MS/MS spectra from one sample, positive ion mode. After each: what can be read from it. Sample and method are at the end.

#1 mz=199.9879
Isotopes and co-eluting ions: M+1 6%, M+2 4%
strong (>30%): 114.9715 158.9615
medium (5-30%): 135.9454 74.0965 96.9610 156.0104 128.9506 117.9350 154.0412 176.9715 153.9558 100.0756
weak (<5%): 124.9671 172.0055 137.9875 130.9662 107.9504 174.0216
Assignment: Likely inorganic or metal-containing ion. Eluted at 0.3 min. Energy setting: 30.

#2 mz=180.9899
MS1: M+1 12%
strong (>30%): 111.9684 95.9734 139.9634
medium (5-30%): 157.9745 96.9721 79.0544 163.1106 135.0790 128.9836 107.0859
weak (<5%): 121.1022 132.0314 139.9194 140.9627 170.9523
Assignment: Tentative composition C6H6KO4+. This ion alone may not settle the call. Much of the strong signal is not assigned to this ion. Eluted at 0.3 min. Energy setting: 30.

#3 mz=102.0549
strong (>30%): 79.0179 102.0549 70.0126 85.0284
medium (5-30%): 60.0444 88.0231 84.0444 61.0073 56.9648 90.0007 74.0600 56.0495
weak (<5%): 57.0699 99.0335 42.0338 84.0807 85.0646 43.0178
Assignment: Likely formula C4H7NO2 ([M+H]+, ion C4H8NO2+). The spectrum may be mixed. Eluted at 0.3 min. Energy setting: 30.

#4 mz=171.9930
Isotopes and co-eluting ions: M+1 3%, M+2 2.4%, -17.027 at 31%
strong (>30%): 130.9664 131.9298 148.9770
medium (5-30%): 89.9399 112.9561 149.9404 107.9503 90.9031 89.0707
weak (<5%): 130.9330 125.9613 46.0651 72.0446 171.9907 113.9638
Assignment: Likely inorganic or metal-containing ion. Eluted at 0.3 min. Energy setting: 30.

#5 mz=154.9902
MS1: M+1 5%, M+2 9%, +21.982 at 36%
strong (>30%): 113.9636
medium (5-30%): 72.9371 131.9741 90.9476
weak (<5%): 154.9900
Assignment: Likely inorganic or metal-containing ion. Eluted at 0.3 min. Energy setting: 30.

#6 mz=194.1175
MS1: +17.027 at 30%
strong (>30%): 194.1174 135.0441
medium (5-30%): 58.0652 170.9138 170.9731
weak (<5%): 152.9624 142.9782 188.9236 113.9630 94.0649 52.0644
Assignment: Precursor loses C3H9N to 135.0441. Fragments with one fitting formula: 94.0649 C6H8N+, 58.0652 C3H8N+. No confident formula. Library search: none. Eluted at 0.3 min. Energy setting: 30.

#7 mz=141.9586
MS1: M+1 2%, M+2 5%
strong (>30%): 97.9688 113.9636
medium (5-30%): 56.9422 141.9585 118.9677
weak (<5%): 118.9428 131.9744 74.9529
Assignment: Likely inorganic or metal-containing ion. Eluted at 0.3 min. Energy setting: 30.

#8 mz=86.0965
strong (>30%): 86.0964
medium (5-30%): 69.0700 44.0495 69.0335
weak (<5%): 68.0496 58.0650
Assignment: Likely formula C5H11N ([M+H]+, ion C5H12N+). The spectrum may be mixed. Eluted at 0.3 min. Energy setting: 30.
Fragment ions: 86.0964: C5H12N+ precursor | 69.0700: C5H9+ (loss of NH3) | 58.0650: C3H8N+ (loss of C2H4) | 44.0495: C2H6N+ (loss of C3H6)

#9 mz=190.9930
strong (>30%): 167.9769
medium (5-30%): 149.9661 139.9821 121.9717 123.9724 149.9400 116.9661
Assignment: Likely inorganic or metal-containing ion. Eluted at 0.3 min. Energy setting: 30.

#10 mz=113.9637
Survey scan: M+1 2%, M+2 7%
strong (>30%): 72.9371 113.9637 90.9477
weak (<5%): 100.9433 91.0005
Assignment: Probably not a sample metabolite as such: iron adduct ion, FeC2H4NO+. Eluted at 0.3 min. Energy setting: 30.

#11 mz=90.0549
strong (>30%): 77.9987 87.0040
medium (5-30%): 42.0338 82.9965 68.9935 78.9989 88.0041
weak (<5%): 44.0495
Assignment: The ion is C3H8NO2+. Much of the strong signal is not assigned to this ion. The spectrum may be mixed. Eluted at 0.3 min. Energy setting: 30.

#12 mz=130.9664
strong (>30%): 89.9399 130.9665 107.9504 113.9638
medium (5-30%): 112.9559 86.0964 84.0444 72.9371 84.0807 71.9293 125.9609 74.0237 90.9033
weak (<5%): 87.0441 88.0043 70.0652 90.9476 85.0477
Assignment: Probably not a sample metabolite as such: iron adduct ion, FeC2H5NO2+. Eluted at 0.3 min. Energy setting: 30.

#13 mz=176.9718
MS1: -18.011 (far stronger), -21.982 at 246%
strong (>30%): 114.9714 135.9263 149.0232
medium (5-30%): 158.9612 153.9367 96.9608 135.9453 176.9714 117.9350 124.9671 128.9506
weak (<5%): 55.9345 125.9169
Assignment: Likely inorganic or metal-containing ion. Eluted at 0.3 min. Energy setting: 30.

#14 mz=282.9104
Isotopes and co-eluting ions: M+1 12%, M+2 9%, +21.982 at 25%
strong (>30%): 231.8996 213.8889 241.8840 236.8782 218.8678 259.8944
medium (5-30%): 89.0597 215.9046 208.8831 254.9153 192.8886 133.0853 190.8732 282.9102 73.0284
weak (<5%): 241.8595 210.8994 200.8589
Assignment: Likely inorganic or metal-containing ion. Eluted at 0.3 min. Energy setting: 30.

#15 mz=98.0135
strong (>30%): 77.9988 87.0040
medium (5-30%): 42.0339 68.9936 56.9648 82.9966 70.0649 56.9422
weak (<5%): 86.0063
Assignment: Likely inorganic or metal-containing ion. A better scan would help confirm this. The spectrum may be mixed. Eluted at 0.3 min. Energy setting: 30.

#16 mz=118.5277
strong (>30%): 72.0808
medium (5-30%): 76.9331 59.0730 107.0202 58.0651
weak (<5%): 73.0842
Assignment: No confident formula. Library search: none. The spectrum may be mixed. Eluted at 0.3 min. Energy setting: 30.

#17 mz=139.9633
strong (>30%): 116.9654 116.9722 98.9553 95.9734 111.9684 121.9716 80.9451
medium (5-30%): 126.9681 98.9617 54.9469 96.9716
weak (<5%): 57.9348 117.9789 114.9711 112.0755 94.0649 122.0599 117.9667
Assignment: Likely inorganic or metal-containing ion. The spectrum may be mixed. Eluted at 0.3 min. Energy setting: 30.

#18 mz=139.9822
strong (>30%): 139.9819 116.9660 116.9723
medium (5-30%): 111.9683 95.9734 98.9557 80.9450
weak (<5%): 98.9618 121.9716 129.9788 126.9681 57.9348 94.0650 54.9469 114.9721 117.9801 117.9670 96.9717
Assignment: Likely inorganic or metal-containing ion. The spectrum may be mixed. Eluted at 0.3 min. Energy setting: 30.

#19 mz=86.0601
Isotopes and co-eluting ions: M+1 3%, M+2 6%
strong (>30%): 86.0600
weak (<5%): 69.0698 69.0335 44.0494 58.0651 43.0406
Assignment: Likely formula C4H7NO ([M+H]+, ion C4H8NO+). Eluted at 0.3 min. Energy setting: 30.
Fragment ions: 86.0600: C4H8NO+ precursor | 69.0335: C4H5O+ (loss of NH3) | 58.0651: C3H8N+ (loss of CO) | 44.0494: C2H6N+ (loss of C2H2O)

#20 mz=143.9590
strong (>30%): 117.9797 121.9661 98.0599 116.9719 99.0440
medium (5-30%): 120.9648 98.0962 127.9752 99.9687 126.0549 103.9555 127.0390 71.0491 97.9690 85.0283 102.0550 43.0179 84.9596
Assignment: Precursor loses CO2 to 99.9687. No confident formula. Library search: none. Eluted at 0.3 min. Energy setting: 30.

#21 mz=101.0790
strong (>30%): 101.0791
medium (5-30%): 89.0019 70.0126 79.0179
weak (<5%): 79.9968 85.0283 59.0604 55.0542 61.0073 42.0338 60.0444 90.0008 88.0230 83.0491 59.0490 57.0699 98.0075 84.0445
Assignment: No confident formula. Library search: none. The spectrum may be mixed. Eluted at 0.3 min. Energy setting: 30.

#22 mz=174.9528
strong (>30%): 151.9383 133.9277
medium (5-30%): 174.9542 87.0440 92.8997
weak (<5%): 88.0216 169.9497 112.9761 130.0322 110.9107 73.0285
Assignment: Likely inorganic or metal-containing ion. Eluted at 0.3 min. Energy setting: 30.

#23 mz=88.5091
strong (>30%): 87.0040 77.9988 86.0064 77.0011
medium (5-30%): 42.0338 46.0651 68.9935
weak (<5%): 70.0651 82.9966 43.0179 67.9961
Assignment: No confident formula. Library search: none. The spectrum may be mixed. Eluted at 0.3 min. Energy setting: 30.

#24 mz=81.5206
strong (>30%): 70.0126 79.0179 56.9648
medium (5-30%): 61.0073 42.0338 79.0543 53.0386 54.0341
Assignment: No confident formula. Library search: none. Eluted at 0.3 min. Energy setting: 30.

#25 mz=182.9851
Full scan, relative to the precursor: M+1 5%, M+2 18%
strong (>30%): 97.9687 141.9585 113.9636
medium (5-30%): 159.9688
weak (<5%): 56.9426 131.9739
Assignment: Likely inorganic or metal-containing ion. Eluted at 0.3 min. Energy setting: 30.

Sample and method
Species: Lacticaseibacillus casei
Mass spectrometer: Thermo Orbitrap Exploris 120
Genotype: evolved strain
Method: positive ion mode, reversed phase
Material: bacterial cells
Time: 2 hours
Treatment: hydrogen peroxide oxidative stress
Medium: MRS
Dose: 1.5 mM
Title: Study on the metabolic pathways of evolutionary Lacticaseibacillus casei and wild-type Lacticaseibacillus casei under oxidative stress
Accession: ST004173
